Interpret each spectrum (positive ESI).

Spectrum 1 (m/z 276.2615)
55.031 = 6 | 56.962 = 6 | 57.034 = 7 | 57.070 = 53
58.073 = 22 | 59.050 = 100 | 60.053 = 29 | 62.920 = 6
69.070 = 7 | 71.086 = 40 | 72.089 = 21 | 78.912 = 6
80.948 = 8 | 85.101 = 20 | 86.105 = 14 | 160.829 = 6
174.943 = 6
Ion C16H35O3+, likely [M+H]+ of C16H34O3; structure open. What was isolated is the M+1 isotope of that ion. Retention 5.9 min. Collision energy 35.

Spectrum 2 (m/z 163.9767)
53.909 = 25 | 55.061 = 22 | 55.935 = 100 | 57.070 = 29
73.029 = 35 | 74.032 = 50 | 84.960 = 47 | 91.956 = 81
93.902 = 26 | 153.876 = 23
Probably not a sample metabolite as such: iron adduct ion, FeC3H8O4+. Retention 5.9 min. Collision energy 35.

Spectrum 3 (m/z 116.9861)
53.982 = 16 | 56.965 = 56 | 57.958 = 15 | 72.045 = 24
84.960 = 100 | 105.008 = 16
Likely inorganic or metal-containing ion. A better scan would help confirm this. Retention 5.9 min. Collision energy 35.

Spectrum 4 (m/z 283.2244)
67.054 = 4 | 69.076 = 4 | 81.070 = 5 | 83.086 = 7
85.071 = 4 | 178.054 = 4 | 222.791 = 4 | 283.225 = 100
Ion formula C15H32NaO3+; adduct and structure open. This ion alone may not settle the call. Retention 5.9 min. Collision energy 35.

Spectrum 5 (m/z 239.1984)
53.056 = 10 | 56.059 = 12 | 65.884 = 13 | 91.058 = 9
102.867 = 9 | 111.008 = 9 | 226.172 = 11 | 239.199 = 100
Tentative composition C13H28NaO2+. This ion alone may not settle the call. Retention 5.8 min. Collision energy 35.

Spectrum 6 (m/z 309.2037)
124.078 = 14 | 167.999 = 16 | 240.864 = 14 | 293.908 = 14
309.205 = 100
Ion formula C16H30NaO4+; adduct and structure open. This ion alone may not settle the call. Retention 5.9 min. Collision energy 35.

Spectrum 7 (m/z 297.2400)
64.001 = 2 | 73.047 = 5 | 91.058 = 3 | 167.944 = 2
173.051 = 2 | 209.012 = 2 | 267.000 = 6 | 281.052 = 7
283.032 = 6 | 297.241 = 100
Ion formula C16H34NaO3+; adduct and structure open. This ion alone may not settle the call. Retention 5.9 min. Collision energy 35.

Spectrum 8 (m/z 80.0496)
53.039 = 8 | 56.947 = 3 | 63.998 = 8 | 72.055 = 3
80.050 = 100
Ion formula C5H6N+; adduct and structure open. Retention 5.9 min. Collision energy 35.

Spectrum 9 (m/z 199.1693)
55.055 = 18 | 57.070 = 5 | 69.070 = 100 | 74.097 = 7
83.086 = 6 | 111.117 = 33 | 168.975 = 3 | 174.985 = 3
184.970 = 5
Ion C12H23O2+, likely [M+H]+ of C12H22O2; structure open. Retention 5.9 min. Collision energy 35.
Fragment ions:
  55.055 C4H7+
  57.070 C4H9+
  69.070 C5H9+
  83.086 C6H11+
  111.117 C8H15+ (loss of C4H8O2)

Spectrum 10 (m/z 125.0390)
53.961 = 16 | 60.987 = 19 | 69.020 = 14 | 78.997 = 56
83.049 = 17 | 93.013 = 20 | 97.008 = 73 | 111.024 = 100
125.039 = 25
Probably not a sample metabolite as such: aluminium adduct ion, AlC2H10O4+. Retention 5.9 min. Collision energy 35.

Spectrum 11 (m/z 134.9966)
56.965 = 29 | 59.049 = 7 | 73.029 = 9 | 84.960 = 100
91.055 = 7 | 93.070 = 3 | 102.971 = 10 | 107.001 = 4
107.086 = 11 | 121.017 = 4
Probably not a sample metabolite as such: calcium adduct ion, CaC2H7O4+. The spectrum may be mixed. Retention 5.9 min. Collision energy 35.

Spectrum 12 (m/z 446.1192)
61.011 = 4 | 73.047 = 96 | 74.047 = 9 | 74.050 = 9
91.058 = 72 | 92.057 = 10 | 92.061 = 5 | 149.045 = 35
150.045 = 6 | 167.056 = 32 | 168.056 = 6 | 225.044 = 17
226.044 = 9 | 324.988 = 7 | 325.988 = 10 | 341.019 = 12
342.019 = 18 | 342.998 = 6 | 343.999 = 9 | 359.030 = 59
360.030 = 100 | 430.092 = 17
Likely siloxane background ion. Retention 5.9 min. Collision energy 35.

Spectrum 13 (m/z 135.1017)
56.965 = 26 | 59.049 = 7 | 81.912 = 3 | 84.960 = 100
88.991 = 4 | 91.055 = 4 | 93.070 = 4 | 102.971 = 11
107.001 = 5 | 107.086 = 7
Tentative composition C6H15O3+. Much of the strong signal is not assigned to this ion. The spectrum may be mixed. Retention 5.9 min. Collision energy 35.

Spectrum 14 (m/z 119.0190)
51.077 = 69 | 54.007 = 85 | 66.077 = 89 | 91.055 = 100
Probably not a sample metabolite as such: magnesium adduct ion, MgC2H7O4+. A better scan would help confirm this. Retention 5.9 min. Collision energy 35.

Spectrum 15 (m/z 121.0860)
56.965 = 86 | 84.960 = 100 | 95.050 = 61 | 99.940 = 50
Tentative composition C5H13O3+. A better scan would help confirm this. Much of the strong signal is not assigned to this ion. The spectrum may be mixed. Retention 5.9 min. Collision energy 35.

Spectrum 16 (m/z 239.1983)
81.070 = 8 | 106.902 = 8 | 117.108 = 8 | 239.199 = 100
Tentative composition C13H28NaO2+. This ion alone may not settle the call. Retention 5.9 min. Collision energy 35.

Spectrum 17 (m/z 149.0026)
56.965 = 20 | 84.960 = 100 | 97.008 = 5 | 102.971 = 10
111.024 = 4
Probably not a sample metabolite as such: calcium adduct ion, CaC5H5N2O+. Retention 5.9 min. Collision energy 35.

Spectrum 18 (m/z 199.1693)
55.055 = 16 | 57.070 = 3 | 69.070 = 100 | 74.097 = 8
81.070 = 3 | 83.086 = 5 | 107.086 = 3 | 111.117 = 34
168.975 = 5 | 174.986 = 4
Ion C12H23O2+, likely [M+H]+ of C12H22O2; structure open. Retention 5.8 min. Collision energy 35.
Fragment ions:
  55.055 C4H7+
  69.070 C5H9+
  83.086 C6H11+
  111.117 C8H15+ (loss of C4H8O2)

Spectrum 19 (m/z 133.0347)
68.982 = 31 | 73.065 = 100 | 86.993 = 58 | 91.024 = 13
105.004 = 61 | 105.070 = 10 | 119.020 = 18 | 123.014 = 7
Probably not a sample metabolite as such: magnesium adduct ion, MgC3H9O4+. The spectrum may be mixed. Retention 5.9 min. Collision energy 35.

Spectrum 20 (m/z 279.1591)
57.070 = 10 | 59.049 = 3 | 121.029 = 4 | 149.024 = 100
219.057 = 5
[M+H]+ of C16H22O4; probably Dibutyl phthalate, CCCCOC(=O)c1ccccc1C(=O)OCCCC or a near isomer. Likely class: Benzene and substituted derivatives. Retention 5.9 min. Collision energy 35.
Ranked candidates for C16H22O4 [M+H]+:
  Dibutyl phthalate, CCCCOC(=O)c1ccccc1C(=O)OCCCC, p=0.82
  Diisobutyl phthalate, CC(C)COC(=O)c1ccccc1C(=O)OCC(C)C, p=0.06
  other, p=0.12
Fragment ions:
  57.070 C4H9+
  121.029 C7H5O2+
  149.024 C8H5O3+

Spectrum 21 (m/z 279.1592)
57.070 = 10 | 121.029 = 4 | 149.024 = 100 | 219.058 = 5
[M+H]+ of C16H22O4; probably Dibutyl phthalate, CCCCOC(=O)c1ccccc1C(=O)OCCCC or a near isomer. Likely class: Benzene and substituted derivatives. Retention 5.8 min. Collision energy 35.
Ranked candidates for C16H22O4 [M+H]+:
  Dibutyl phthalate, CCCCOC(=O)c1ccccc1C(=O)OCCCC, p=0.82
  Diisobutyl phthalate, CC(C)COC(=O)c1ccccc1C(=O)OCC(C)C, p=0.06
  other, p=0.12
Fragment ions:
  57.070 C4H9+
  149.024 C8H5O3+

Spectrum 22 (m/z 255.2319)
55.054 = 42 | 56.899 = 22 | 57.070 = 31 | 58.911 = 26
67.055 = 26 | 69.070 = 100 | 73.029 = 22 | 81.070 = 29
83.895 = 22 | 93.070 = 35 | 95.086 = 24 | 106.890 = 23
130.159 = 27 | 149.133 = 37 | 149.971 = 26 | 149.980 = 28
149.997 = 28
Ion C16H31O2+, likely [M+H]+ of C16H30O2; structure open. The spectrum may be mixed. Retention 5.8 min. Collision energy 35.
Fragment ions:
  55.054 C4H7+
  57.070 C4H9+
  67.055 C5H7+
  69.070 C5H9+
  73.029 C3H5O2+
  81.070 C6H9+
  93.070 C7H9+
  95.086 C7H11+

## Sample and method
Species: Vibrio cholerae
MS platform: Thermo Fusion Orbitrap
Method: rp pos
Material: bacterial cells
Strain: N16961 background
Run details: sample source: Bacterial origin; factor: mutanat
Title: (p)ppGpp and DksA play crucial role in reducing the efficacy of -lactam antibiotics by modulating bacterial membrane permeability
